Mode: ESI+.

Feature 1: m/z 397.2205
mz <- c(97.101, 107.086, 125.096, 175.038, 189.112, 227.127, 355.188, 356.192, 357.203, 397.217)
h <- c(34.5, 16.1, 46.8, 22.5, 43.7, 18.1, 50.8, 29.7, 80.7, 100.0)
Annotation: Low-mass fragments fit 125.096 C8H13O+, 107.086 C8H11+, 97.101 C7H13+. RT = 279 s

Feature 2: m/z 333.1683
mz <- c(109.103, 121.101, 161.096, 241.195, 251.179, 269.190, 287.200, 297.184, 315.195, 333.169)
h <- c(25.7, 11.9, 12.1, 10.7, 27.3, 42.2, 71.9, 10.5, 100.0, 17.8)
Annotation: Low-mass fragments fit 161.096 C11H13O+, 121.101 C9H13+. RT = 280 s

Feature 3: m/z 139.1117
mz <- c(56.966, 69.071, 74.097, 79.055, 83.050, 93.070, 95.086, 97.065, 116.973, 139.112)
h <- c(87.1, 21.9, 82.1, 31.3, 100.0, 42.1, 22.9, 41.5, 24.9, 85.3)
ann <- c(NA, "C5H9+ (loss of C4H6O)", NA, "C6H7+ (loss of C3H8O)", "C5H7O+ (loss of C4H8)", "C7H9+ (loss of C2H6O)", "C7H11+ (loss of C2H4O)", "C6H9O+ (loss of C3H6)", NA, "C9H15O+ precursor")
Annotation: Likely formula C9H14O ([M+H]+, ion C9H15O+). RT = 282 s.
Structure candidates for C9H14O [M+H]+, most likely first: 2,4-Nonadienal, CCCCC=CC=CC=O 0.28; 7-methylocta-2,4-dienal, CC(C)CC=CC=CC=O 0.03; other 0.69

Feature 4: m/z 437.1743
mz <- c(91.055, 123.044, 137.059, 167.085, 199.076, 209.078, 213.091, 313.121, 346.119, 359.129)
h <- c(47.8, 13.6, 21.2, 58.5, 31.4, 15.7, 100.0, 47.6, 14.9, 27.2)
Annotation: Losses from the precursor: C6H6 to 359.129. Low-mass fragments fit 123.044 C7H7O2+, 91.055 C7H7+. RT = 282 s

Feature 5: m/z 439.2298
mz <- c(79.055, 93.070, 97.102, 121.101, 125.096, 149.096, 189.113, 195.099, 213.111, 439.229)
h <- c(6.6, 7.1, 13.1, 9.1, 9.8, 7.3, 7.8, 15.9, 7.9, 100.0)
ann <- c("C6H7+", "C7H9+", "C7H13+", "C9H13+", "C8H13O+", "C10H13O+", "C9H17O4+", "C9H16NaO3+", "C9H18NaO4+", "C21H36NaO8+ precursor")
Annotation: Ion formula probably C21H36NaO8+. RT = 283 s

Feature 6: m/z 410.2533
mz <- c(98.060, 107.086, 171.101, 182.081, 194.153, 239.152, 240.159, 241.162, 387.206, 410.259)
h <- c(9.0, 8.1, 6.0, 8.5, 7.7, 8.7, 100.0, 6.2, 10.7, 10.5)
ann <- c("C5H8NO+", "C8H11+", "C9H15O3+", "C9H12NO3+", "C12H20NO+", NA, "C13H22NO3+", NA, NA, "C22H36NO6+ precursor")
Annotation: Ion formula probably C22H36NO6+. RT = 286 s

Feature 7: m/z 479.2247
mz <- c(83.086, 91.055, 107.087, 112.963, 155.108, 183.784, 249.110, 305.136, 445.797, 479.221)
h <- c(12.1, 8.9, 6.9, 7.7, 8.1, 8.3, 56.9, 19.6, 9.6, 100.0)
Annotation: Low-mass fragments fit 91.055 C7H7+, 83.086 C6H11+. RT = 286 s

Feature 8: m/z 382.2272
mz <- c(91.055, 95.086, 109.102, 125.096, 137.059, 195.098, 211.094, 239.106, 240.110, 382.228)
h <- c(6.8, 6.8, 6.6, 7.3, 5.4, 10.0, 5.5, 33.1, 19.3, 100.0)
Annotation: Low-mass fragments fit 125.096 C8H13O+, 109.102 C8H13+, 95.086 C7H11+, 91.055 C7H7+. RT = 287 s

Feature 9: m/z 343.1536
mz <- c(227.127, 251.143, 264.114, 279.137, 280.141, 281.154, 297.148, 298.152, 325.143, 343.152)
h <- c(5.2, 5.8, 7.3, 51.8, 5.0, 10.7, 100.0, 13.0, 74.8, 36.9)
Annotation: Likely formula C20H22O5 ([M+H]+, ion C20H23O5+). RT = 289 s

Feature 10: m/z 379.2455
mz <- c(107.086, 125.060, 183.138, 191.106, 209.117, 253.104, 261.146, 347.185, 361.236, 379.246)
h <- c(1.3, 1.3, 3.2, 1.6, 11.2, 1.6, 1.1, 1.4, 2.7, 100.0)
ann <- c("C8H11+", "C7H9O2+", "C11H19O2+", "C12H15O2+", "C12H17O3+", NA, "C14H22NaO3+", NA, "C20H34NaO4+ (loss of H2O)", "C20H36NaO5+ precursor")
Annotation: Ion formula probably C20H36NaO5+. RT = 290 s.
Structure candidates for C20H36O5 [M+Na]+, most likely first: 13,14-dihydro Prostaglandin E1, CCCCCC(O)CCC1C(O)CC(=O)C1CCCCCCC(=O)O 0.25; other 0.75

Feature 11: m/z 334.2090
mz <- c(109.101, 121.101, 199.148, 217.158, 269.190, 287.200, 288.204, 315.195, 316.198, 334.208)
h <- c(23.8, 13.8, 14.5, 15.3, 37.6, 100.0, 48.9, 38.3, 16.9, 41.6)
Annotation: Likely formula C20H28O4 ([M+H]+, ion C20H29O4+). What was isolated is the M+1 isotope of that ion. RT = 291 s

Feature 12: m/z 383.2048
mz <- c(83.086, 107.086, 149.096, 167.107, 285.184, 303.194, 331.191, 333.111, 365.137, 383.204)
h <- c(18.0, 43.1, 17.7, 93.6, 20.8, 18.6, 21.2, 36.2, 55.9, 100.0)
ann <- c("C6H11+", "C8H11+", "C10H13O+", "C10H15O2+", NA, "C17H28NaO3+ (loss of CH4O4)", NA, NA, NA, "C18H32NaO7+ precursor")
Annotation: Ion formula probably C18H32NaO7+. This spectrum alone may not be enough to confirm it. RT = 291 s.
Structure candidates for C18H32O7 [M+Na]+, most likely first: Tributyl citrate, CCCCOC(=O)CC(O)(CC(=O)OCCCC)C(=O)OCCCC 0.43; other 0.57

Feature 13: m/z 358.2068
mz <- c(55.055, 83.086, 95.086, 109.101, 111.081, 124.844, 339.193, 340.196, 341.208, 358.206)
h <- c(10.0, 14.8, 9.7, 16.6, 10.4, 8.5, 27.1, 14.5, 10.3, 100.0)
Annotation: Likely formula C20H30O4 ([M+Na]+, ion C20H30NaO4+). What was isolated is the M+1 isotope of that ion. RT = 293 s

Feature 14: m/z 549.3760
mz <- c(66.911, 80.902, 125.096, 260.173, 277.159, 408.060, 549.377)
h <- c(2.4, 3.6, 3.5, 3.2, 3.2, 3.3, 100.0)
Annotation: Ion formula probably C30H54NaO7+. Another ion of the same compound would help confirm this. RT = 294 s

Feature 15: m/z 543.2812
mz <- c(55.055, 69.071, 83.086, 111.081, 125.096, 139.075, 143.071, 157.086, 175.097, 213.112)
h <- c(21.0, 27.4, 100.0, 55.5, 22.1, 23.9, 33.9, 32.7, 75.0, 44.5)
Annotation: Low-mass fragments fit 143.071 C7H11O3+, 125.096 C8H13O+, 111.081 C7H11O+. RT = 300 s

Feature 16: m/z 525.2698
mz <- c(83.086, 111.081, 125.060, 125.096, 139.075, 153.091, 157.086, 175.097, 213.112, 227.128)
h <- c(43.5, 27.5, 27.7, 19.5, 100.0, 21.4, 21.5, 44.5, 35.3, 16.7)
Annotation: Tentative formulas, best first: C27H41O10+, score 0.67. Top candidate: [M+H]+ of C27H40O10. Assuming C27H41O10+: fragment formulas: 227.128 C12H19O4+, 213.112 C11H17O4+, 175.097 C8H15O4+, 157.086 C8H13O3+, 153.091 C9H13O2+, 139.075 C8H11O2+, 125.096 C8H13O+, 125.060 C7H9O2+, 111.081 C7H11O+, 83.086 C6H11+. RT = 300 s

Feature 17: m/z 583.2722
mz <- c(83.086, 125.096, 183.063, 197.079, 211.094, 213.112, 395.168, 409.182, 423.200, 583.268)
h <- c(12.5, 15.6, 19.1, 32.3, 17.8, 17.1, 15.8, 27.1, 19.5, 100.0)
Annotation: Low-mass fragments fit 125.096 C8H13O+. RT = 301 s

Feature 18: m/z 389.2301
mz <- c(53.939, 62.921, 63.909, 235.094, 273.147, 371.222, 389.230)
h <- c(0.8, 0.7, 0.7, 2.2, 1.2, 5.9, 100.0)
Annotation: Ion formula probably C21H34NaO5+. RT = 303 s

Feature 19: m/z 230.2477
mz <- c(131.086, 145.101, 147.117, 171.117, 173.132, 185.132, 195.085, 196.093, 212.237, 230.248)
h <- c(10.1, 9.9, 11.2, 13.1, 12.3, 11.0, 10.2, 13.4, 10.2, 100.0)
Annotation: Ion formula probably C14H32NO+. RT = 303 s

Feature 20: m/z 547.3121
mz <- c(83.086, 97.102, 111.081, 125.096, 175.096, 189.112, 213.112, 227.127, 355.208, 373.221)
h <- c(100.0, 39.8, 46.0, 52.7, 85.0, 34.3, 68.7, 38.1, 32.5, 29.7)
ann <- c("C6H11+", "C7H13+", "C7H11O+", "C8H13O+", "C8H15O4+", "C9H17O4+", "C11H17O4+", NA, NA, NA)
Annotation: Ion formula probably C27H47O11+. RT = 305 s

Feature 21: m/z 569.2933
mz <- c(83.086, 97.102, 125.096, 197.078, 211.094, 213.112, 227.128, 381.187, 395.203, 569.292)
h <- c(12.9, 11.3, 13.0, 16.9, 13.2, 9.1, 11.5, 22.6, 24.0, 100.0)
ann <- c("C6H11+", "C7H13+", "C8H13O+", "C8H14NaO4+", "C9H16NaO4+", "C11H17O4+", "C12H19O4+", NA, NA, "C27H46NaO11+ precursor")
Annotation: Ion formula probably C27H46NaO11+. RT = 306 s

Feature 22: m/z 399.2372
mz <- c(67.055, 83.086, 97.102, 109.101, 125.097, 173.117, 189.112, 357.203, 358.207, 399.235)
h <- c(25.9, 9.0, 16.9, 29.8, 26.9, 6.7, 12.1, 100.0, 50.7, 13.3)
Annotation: Ion formula probably C21H35O7+. This scan alone may not settle the call. Some main peaks are unassigned, so the spectrum may be mixed. RT = 310 s

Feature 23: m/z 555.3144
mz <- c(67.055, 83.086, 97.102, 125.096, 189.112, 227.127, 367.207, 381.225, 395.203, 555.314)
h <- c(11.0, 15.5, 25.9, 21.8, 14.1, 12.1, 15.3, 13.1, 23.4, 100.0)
ann <- c("C5H7+", "C6H11+", "C7H13+", "C8H13O+", "C9H17O4+", "C10H20NaO4+", NA, "C19H34NaO6+", NA, "C27H48NaO10+ precursor")
Annotation: Ion formula probably C27H48NaO10+. Another ion of the same compound would help confirm this. RT = 311 s

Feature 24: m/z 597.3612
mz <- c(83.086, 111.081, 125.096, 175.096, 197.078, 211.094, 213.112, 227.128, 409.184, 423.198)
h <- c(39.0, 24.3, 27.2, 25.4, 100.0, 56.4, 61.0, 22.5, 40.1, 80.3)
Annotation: Low-mass fragments fit 125.096 C8H13O+, 111.081 C7H11O+, 83.086 C6H11+. RT = 311 s

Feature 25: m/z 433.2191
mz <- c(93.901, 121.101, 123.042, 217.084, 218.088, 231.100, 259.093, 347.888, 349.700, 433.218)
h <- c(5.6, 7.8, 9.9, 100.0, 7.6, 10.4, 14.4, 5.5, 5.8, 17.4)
ann <- c(NA, "C9H13+", "C5H8NaO2+", "C11H14NaO3+", NA, "C12H16NaO3+", NA, NA, NA, "C22H34NaO7+ precursor")
Annotation: Likely formula C22H34O7 ([M+Na]+, ion C22H34NaO7+). RT = 311 s

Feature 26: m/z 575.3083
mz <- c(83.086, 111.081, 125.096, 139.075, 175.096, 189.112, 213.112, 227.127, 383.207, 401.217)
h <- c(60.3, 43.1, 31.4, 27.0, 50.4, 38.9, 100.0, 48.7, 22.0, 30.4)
ann <- c("C6H11+", "C7H11O+", "C8H13O+", "C8H11O2+", "C8H15O4+", "C9H17O4+", "C11H17O4+", "C12H19O4+", "C20H31O7+", "C20H33O8+")
Annotation: Ion formula probably C28H47O12+. RT = 311 s

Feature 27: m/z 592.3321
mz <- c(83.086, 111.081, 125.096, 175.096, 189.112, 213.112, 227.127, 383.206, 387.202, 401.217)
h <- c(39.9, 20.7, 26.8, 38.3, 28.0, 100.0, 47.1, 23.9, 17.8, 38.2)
ann <- c("C6H11+", "C7H11O+", "C8H13O+", "C8H15O4+", "C9H17O4+", "C11H17O4+", "C12H19O4+", "C20H31O7+", "C19H31O8+", "C20H33O8+")
Annotation: Ion formula probably C28H50NO12+. RT = 312 s

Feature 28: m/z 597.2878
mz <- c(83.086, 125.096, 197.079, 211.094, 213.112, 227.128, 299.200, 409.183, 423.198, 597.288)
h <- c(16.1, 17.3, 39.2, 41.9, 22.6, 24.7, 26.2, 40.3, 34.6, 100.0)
ann <- c("C6H11+", "C8H13O+", "C8H14NaO4+", "C9H16NaO4+", "C11H17O4+", "C12H19O4+", "C20H27O2+", "C19H30NaO8+", NA, "C28H46NaO12+ precursor")
Annotation: Ion formula probably C28H46NaO12+. RT = 313 s

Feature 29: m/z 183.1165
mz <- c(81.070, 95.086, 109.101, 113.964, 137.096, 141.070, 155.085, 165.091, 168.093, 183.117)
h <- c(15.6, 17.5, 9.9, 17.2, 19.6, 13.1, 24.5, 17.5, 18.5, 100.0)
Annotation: Ion formula probably C14H15+. Possibly formed in the source. RT = 315 s

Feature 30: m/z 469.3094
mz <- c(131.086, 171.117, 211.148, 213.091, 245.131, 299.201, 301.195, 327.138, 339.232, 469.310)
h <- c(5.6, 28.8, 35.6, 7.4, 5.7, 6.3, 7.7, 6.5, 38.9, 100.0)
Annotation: Tentative formulas, best first: C33H41O2+, score 0.73. Assuming C33H41O2+: main product ions: 339.232 C23H31O2+, 327.138 C23H19O2+, 301.195 C23H25+, 299.201 C20H27O2+, 213.091 C14H13O2+, 211.148 C16H19+, 171.117 C13H15+, 131.086 C10H11+. RT = 315 s

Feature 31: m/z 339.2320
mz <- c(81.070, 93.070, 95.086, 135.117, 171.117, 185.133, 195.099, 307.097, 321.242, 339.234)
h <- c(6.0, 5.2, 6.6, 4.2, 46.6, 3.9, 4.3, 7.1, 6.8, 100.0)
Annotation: Tentative formulas, best first: C23H31O2+, score 0.64. Assuming C23H31O2+: peaks explained: 185.133 C14H17+, 171.117 C13H15+, 135.117 C10H15+, 95.086 C7H11+, 93.070 C7H9+, 81.070 C6H9+. RT = 315 s

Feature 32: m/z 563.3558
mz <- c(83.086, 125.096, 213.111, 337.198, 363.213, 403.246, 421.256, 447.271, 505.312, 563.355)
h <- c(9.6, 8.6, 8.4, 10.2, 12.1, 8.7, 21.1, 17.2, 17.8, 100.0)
ann <- c("C6H11+", "C8H13O+", NA, "C17H30NaO5+", NA, "C22H36NaO5+", "C22H38NaO6+", NA, NA, "C30H52NaO8+ precursor")
Annotation: Likely formula C30H52O8 ([M+Na]+, ion C30H52NaO8+). RT = 316 s.
Structure candidates for C30H52O8 [M+Na]+, most likely first: CC(C)(O)C=CCC(C)(O)C1CCC(C)(C2CCC(C3(C)CCC(C(C)(O)CC=CC(C)(C)OO)O3)O2)O1 0.23; other 0.77

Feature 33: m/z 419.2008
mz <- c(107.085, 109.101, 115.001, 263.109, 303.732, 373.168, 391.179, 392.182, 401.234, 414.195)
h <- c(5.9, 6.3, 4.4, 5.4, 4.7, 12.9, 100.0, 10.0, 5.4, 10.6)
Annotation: Low-mass fragments fit 109.101 C8H13+, 107.085 C8H11+. RT = 316 s

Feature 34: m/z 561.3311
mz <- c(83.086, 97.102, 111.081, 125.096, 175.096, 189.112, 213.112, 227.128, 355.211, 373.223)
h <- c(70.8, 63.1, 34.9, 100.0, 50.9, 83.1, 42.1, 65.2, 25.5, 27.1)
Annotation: Low-mass fragments fit 125.096 C8H13O+, 111.081 C7H11O+, 97.102 C7H13+, 83.086 C6H11+. RT = 317 s

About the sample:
Instrument: Q Exactive
Sample: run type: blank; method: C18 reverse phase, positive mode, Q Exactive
Title: ONR Primary - Stool and Plasma
Keywords: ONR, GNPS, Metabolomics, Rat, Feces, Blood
